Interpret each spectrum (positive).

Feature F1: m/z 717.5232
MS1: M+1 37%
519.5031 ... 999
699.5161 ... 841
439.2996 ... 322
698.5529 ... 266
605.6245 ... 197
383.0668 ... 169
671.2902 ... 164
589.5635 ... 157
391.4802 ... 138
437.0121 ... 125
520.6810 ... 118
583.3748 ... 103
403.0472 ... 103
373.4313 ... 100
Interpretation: Tentative formulas, best first: C38H73N2O10+ (score 0.12, explains 48%). Elutes at 98.0 min. Energy setting: 35.

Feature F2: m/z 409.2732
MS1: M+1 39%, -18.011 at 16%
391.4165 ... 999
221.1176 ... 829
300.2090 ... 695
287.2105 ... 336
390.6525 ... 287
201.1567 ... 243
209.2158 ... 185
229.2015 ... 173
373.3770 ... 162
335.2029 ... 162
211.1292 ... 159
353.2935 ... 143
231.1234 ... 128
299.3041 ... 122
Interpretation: Tentative composition C27H37O3+. Much of the strong signal is not assigned to this ion. Elutes at 98.2 min. Energy setting: 35.

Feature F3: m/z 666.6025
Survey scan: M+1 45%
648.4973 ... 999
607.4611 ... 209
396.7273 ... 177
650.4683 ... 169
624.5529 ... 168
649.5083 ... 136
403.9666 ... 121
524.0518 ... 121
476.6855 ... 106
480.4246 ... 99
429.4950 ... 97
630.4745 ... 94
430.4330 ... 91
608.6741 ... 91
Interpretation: Tentative composition C41H80NO5+. This scan alone may not settle the call. Much of the strong signal is not assigned to this ion. Elutes at 98.1 min. Energy setting: 35.

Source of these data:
Listed for the study as a whole: Petroselinum crispum, blank sample
MS platform: LTQ-FT (Thermo Fisher Scientific)
Run details: organism: Petroselinum crispum; tissue: shoot; cultivar: Paramount
Dataset: LC-MS analysis of parsley
Accession: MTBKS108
